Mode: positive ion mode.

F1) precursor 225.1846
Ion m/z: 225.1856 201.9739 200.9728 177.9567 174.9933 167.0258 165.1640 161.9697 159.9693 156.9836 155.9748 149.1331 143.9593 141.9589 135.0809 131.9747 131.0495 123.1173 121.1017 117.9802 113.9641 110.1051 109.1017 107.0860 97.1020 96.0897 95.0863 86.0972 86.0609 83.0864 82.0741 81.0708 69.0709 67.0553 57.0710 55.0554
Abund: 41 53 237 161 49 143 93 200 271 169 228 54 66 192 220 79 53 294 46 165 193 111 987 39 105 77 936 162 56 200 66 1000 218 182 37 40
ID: Small ions: 165.1640 C12H21+, 149.1331 C11H17+, 123.1173 C9H15+, 109.1017 C8H13+, 97.1020 C7H13+, 95.0863 C7H11+, 83.0864 C6H11+, 81.0708 C6H9+, 69.0709 C5H9+, 67.0553 C5H7+. No formula scored well. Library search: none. Retention time: 14.5 min.

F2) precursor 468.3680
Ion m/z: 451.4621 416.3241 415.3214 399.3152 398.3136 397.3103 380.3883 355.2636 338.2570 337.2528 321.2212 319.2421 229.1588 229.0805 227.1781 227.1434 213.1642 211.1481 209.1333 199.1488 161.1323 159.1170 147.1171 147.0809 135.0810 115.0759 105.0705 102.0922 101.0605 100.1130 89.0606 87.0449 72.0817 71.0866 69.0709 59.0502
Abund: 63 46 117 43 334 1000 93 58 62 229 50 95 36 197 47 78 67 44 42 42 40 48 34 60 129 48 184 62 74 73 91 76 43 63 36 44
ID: [M+NH4]+ of C27H46O5; a weak lead is CCCOC(=O)CCC(C)C1CCC2C3C(O)CC4CC(O)CCC4(C)C3CC(O)C12C or something close to it. Likely class: Steroids and steroid derivatives. Retention time: 14.5 min.
Chance of each structure for C27H46O5 [M+NH4]+: CCCOC(=O)CCC(C)C1CCC2C3C(O)CC4CC(O)CCC4(C)C3CC(O)C12C, p=5%; CC(C)OC(=O)CCC(C)C1CCC2C3C(O)CC4CC(O)CCC4(C)C3CC(O)C12C, p=5%; something else, p=90%
Peak assignments: m/z 59.0502 C3H7O+; m/z 71.0866 C5H11+; m/z 87.0449 C4H7O2+; m/z 101.0605 C5H9O2+; m/z 105.0705 C8H9+; m/z 115.0759 C6H11O2+; m/z 135.0810 C9H11O+; m/z 147.0809 C10H11O+; m/z 159.1170 C12H15+; m/z 199.1488 C15H19+; m/z 209.1333 C16H17+; m/z 211.1481 C16H19+; m/z 213.1642 C16H21+; m/z 227.1434 C16H19O+; m/z 337.2528 C24H33O+; m/z 355.2636 C24H35O2+; m/z 380.3883 C25H50NO+; m/z 397.3103 C27H41O2+; m/z 415.3214 C27H43O3+

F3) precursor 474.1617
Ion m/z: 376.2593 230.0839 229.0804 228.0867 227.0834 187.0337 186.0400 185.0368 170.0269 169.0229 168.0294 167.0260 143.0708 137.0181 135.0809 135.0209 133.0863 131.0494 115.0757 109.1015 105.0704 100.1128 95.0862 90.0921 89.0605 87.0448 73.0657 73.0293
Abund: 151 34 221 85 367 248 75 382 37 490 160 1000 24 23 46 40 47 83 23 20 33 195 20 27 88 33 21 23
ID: Small ions: 100.1128 C6H14N+, 89.0605 C4H9O2+. No formula scored well. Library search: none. Retention time: 14.5 min.

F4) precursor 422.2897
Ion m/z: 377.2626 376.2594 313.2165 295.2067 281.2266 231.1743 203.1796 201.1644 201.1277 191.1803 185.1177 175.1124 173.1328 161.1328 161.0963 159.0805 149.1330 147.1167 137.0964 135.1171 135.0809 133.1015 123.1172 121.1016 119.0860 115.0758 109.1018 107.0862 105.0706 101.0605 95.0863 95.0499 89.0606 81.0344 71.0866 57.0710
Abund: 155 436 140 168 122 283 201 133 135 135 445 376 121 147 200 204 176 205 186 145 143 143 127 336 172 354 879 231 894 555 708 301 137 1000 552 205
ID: Likely formula C24H36O5 ([M+NH4]+, ion C24H40NO5+). Retention time: 14.4 min.
Peak assignments: m/z 57.0710 C4H9+; m/z 71.0866 C5H11+; m/z 81.0344 C5H5O+; m/z 95.0499 C6H7O+; m/z 95.0863 C7H11+; m/z 101.0605 C5H9O2+; m/z 105.0706 C8H9+; m/z 107.0862 C8H11+; m/z 109.1018 C8H13+; m/z 115.0758 C6H11O2+; m/z 119.0860 C9H11+; m/z 121.1016 C9H13+; m/z 123.1172 C9H15+; m/z 133.1015 C10H13+; m/z 135.0809 C9H11O+; m/z 135.1171 C10H15+; m/z 137.0964 C9H13O+; m/z 147.1167 C11H15+; m/z 149.1330 C11H17+; m/z 159.0805 C11H11O+; m/z 161.0963 C11H13O+; m/z 161.1328 C12H17+; m/z 173.1328 C13H17+; m/z 175.1124 C12H15O+; m/z 185.1177 C10H17O3+; m/z 191.1803 C14H23+; m/z 201.1277 C14H17O+; m/z 201.1644 C15H21+; m/z 203.1796 C15H23+; m/z 231.1743 C16H23O+; m/z 281.2266 C21H29+; m/z 295.2067 C21H27O+; m/z 313.2165 C21H29O2+

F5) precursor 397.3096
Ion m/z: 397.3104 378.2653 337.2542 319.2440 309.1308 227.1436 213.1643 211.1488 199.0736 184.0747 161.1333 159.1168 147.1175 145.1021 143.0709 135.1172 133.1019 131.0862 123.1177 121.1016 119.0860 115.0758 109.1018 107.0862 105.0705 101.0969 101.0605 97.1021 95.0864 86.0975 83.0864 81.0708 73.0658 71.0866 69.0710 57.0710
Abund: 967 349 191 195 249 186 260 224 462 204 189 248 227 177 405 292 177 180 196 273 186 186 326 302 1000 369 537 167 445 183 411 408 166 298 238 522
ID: Small ions: 161.1333 C12H17+, 159.1168 C12H15+, 147.1175 C11H15+, 145.1021 C11H13+, 135.1172 C10H15+, 133.1019 C10H13+, 131.0862 C10H11+, 123.1177 C9H15+, 121.1016 C9H13+, 119.0860 C9H11+, 109.1018 C8H13+, 107.0862 C8H11+, 105.0705 C8H9+, 101.0969 C6H13O+, 101.0605 C5H9O2+, 97.1021 C7H13+, 95.0864 C7H11+, 86.0975 C5H12N+, 83.0864 C6H11+, 81.0708 C6H9+, 73.0658 C4H9O+, 71.0866 C5H11+, 69.0710 C5H9+. No formula scored well. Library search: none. Retention time: 14.5 min.

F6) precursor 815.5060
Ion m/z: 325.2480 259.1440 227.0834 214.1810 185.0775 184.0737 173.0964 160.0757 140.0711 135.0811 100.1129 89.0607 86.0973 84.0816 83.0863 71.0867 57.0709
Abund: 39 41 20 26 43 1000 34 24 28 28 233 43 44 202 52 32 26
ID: Small ions: 100.1129 C6H14N+, 84.0816 C5H10N+, 83.0863 C6H11+. Possible markers: 84.0816 (lysine or pipecolate immonium). No formula scored well. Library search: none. Retention time: 14.5 min.

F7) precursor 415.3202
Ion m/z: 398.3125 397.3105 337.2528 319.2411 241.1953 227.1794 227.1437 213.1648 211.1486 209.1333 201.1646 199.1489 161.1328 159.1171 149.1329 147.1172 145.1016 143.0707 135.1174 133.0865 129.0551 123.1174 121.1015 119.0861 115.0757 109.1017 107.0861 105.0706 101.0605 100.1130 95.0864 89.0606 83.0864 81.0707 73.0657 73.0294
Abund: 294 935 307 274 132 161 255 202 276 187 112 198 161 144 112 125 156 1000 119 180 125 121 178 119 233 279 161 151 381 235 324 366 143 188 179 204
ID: Likely formula C27H46O5 ([M+H-2H2O]+, ion C27H43O3+). Likely class: Steroids and steroid derivatives. Retention time: 14.5 min.
Chance of each structure for C27H46O5 [M+H-2H2O]+: CCCOC(=O)CCC(C)C1CCC2C3C(O)CC4CC(O)CCC4(C)C3CC(O)C12C, p=42%; CC(C)OC(=O)CCC(C)C1CCC2C3C(O)CC4CC(O)CCC4(C)C3CC(O)C12C, p=8%; CC(CCC(=O)OCCCO)C1CCC2C3C(O)CC4CCCCC4(C)C3CC(O)C12C, p=8%; COCCOC(=O)CCC(C)C1CCC2C3CCC4CC(O)CCC4(C)C3CC(O)C12C, p=5%; CC(CCC(=O)OCCCO)C1CCC2C3CCC4CC(O)CCC4(C)C3CC(O)C12C, p=5%; something else, p=32%
Peak assignments: m/z 73.0294 C3H5O2+; m/z 73.0657 C4H9O+; m/z 81.0707 C6H9+; m/z 83.0864 C6H11+; m/z 95.0864 C7H11+; m/z 101.0605 C5H9O2+; m/z 105.0706 C8H9+; m/z 107.0861 C8H11+; m/z 109.1017 C8H13+; m/z 115.0757 C6H11O2+; m/z 119.0861 C9H11+; m/z 121.1015 C9H13+; m/z 123.1174 C9H15+; m/z 129.0551 C6H9O3+; m/z 135.1174 C10H15+; m/z 145.1016 C11H13+; m/z 147.1172 C11H15+; m/z 149.1329 C11H17+; m/z 159.1171 C12H15+; m/z 161.1328 C12H17+; m/z 199.1489 C15H19+; m/z 201.1646 C15H21+; m/z 209.1333 C16H17+; m/z 211.1486 C16H19+; m/z 213.1648 C16H21+; m/z 227.1437 C16H19O+; m/z 227.1794 C17H23+; m/z 241.1953 C18H25+; m/z 337.2528 C24H33O+; m/z 397.3105 C27H41O2+

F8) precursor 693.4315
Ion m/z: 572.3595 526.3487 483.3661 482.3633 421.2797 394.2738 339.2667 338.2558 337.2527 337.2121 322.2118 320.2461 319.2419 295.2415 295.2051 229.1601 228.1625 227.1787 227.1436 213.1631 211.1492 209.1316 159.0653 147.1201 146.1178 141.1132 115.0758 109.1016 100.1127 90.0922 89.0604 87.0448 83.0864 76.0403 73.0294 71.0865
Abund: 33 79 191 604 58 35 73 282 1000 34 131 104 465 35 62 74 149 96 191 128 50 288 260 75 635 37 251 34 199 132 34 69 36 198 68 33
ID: Small ions: 100.1127 C6H14N+, 90.0922 C4H12NO+, 87.0448 C4H7O2+, 76.0403 C2H6NO2+, 73.0294 C3H5O2+. No formula scored well. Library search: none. Retention time: 14.5 min.

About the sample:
Source: Fusarium fujikuroi
Mass spectrometer: Q Exactive
Medium: high-nitrogen ICI medium (60 mM NH4NO3)
Treatment: unconditioned medium control
Material: culture extract
Dataset: Fusarium
MassIVE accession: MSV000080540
